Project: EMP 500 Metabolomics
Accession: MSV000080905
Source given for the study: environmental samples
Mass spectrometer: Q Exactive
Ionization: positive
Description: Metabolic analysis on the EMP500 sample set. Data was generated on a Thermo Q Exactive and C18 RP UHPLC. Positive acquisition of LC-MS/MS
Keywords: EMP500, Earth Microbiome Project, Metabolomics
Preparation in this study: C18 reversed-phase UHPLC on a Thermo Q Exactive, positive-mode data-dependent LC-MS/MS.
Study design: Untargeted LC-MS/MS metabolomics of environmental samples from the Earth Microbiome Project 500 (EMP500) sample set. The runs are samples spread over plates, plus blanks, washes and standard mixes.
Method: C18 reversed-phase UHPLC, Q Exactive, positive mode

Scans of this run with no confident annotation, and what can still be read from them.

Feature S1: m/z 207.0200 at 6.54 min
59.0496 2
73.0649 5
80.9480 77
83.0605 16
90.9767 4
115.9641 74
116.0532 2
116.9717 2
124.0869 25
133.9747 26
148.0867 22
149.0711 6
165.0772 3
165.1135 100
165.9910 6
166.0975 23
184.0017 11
No confident match or formula.

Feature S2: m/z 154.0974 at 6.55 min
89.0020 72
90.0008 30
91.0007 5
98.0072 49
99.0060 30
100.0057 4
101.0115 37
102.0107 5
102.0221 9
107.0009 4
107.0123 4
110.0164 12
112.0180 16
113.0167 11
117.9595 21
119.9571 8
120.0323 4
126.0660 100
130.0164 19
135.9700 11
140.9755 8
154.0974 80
Likely formula C7H11N3O ([M+H]+, ion C7H12N3O+). Some main peaks are unassigned, so the spectrum may be mixed.

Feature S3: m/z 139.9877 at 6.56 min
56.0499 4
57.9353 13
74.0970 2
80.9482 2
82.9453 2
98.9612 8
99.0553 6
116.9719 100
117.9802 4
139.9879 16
Reads as inorganic or metal-containing ion. This scan alone may not settle the call.

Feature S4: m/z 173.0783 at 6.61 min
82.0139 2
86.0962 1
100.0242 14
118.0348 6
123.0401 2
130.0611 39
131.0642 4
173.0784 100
Tentative composition C6H14NaO4+. Another ion of the same compound would help confirm this.

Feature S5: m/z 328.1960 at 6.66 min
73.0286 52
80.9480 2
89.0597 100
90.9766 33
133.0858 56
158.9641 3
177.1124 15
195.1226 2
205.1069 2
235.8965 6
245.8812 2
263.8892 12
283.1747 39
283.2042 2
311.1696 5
Likely O=COCCOCCOCCOCCOCCOCCO (C13H26O8, [M+NH4]+).
Structure candidates for C13H26O8 [M+NH4]+, most likely first: O=COCCOCCOCCOCCOCCOCCO 0.74 | other 0.26
Annotated peaks: m/z 73.0286 C3H5O2+ | m/z 89.0597 C4H9O2+ (piece *CCOCCO) | m/z 177.1124 C8H17O4+ (piece *CCOCCOCCOCCO) | m/z 283.1747 C12H27O7+ (loss of CH3NO) | m/z 311.1696 C13H27O8+ (loss of NH3)

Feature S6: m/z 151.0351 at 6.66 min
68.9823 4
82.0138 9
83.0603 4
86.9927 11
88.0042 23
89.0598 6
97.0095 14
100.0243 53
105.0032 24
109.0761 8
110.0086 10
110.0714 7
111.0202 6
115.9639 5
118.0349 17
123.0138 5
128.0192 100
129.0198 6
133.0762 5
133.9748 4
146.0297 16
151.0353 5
Likely magnesium adduct ion: MgC5H7N2O2+.

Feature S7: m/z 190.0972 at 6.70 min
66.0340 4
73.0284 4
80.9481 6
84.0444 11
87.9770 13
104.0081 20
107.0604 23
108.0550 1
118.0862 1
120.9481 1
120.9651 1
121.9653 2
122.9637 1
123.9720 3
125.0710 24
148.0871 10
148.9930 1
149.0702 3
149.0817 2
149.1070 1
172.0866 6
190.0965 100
Tentative composition C10H12N3O+.
Structure candidates for C10H11N3O [M+H]+, most likely first: Cc1cc(C)n2c(=O)cc(C)nc2n1 (in silico) 0.11 | other 0.89
Annotated peaks: m/z 66.0340 C4H4N+ (loss of C6H8N2O) | m/z 84.0444 C4H6NO+ (loss of C6H6N2) | m/z 107.0604 C6H7N2+ (loss of C4H5NO) | m/z 108.0550 C5H6N3+ (loss of C5H6O) | m/z 125.0710 C6H9N2O+ (loss of C4H3N) | m/z 148.0871 C8H10N3+ (loss of C2H2O) | m/z 149.0702 C8H9N2O+ (loss of C2H3N) | m/z 172.0866 C10H10N3+ (loss of H2O) | m/z 190.0965 C10H12N3O+ (precursor)

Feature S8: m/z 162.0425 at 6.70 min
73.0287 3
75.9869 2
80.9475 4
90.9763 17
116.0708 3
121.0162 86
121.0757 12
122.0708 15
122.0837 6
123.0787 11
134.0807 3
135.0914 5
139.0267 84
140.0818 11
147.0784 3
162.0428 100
Ion formula C6H9KN3+; adduct and structure open. Another ion of the same compound would help confirm this.

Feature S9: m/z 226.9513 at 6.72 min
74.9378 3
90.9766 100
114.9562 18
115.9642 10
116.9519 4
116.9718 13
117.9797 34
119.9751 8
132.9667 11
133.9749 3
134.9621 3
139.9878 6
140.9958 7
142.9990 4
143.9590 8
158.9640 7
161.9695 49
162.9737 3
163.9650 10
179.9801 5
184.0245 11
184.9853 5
Reads as inorganic or metal-containing ion.

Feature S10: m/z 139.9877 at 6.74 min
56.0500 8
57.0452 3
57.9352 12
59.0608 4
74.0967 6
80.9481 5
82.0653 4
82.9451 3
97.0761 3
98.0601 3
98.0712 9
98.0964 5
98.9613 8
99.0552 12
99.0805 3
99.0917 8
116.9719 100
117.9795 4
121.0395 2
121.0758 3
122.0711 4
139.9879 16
Likely nickel adduct ion: NiC4H6N2+.

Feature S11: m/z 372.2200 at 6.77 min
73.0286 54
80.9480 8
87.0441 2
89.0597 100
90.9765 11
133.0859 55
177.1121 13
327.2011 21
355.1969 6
By mass alone: 89.0597 C4H9O2+, 73.0286 C3H5O2+. Possible markers: 89.0597 (polyethylene glycol unit). Candidate ion formulas, none certain: C19H34NO4S+ 0.74.

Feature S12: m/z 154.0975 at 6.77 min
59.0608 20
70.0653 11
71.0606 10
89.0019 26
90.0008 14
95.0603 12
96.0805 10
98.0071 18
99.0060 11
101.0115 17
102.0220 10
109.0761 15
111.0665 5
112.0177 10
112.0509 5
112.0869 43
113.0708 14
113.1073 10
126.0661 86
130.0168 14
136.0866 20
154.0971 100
Likely formula C7H11N3O ([M+H]+, ion C7H12N3O+).
Structure candidates for C7H11N3O [M+H]+, most likely first: N-Acetylhistamine, CC(=O)NCCc1c[nH]cn1 0.34 | other 0.66
Annotated peaks: m/z 59.0608 C2H7N2+ (loss of C5H5NO) | m/z 70.0653 C4H8N+ (loss of C3H4N2O) | m/z 71.0606 C3H7N2+ (loss of C4H5NO) | m/z 95.0603 C5H7N2+ (loss of C2H5NO) | m/z 96.0805 C6H10N+ (loss of CH2N2O) | m/z 109.0761 C6H9N2+ (loss of CH3NO) | m/z 112.0509 C4H6N3O+ (loss of C3H6) | m/z 112.0869 C5H10N3+ (loss of C2H2O) | m/z 113.0708 C5H9N2O+ (loss of C2H3N) | m/z 126.0661 C5H8N3O+ (loss of C2H4) | m/z 136.0866 C7H10N3+ (loss of H2O) | m/z 154.0971 C7H12N3O+ (precursor)

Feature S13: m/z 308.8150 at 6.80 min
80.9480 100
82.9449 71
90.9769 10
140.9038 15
Reads as inorganic or metal-containing ion.

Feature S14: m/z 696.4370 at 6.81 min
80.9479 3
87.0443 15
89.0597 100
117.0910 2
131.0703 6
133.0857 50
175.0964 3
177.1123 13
Likely HO-PEG15-OH, OCCOCCOCCOCCOCCOCCOCCOCCOCCOCCOCCOCCOCCOCCOCCO (C30H62O16, [M+NH4]+).
Structure candidates for C30H62O16 [M+NH4]+, most likely first: HO-PEG15-OH, OCCOCCOCCOCCOCCOCCOCCOCCOCCOCCOCCOCCOCCOCCOCCO 0.89 | other 0.11
Annotated peaks: m/z 87.0443 C4H7O2+ | m/z 89.0597 C4H9O2+ (piece *CCOCCO) | m/z 131.0703 C6H11O3+ | m/z 177.1123 C8H17O4+ (piece *CCOCCOCCOCCO)

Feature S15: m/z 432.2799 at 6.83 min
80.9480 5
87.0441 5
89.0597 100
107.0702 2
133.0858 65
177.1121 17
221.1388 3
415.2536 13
Likely Nonaethylene glycol, OCCOCCOCCOCCOCCOCCOCCOCCOCCO (C18H38O10, [M+NH4]+).
Structure candidates for C18H38O10 [M+NH4]+, most likely first: Nonaethylene glycol, OCCOCCOCCOCCOCCOCCOCCOCCOCCO 0.88 | other 0.12
Annotated peaks: m/z 87.0441 C4H7O2+ | m/z 89.0597 C4H9O2+ (piece *CCOCCO) | m/z 177.1121 C8H17O4+ (piece *CCOCCOCCOCCO) | m/z 415.2536 C18H39O10+ (loss of NH3)
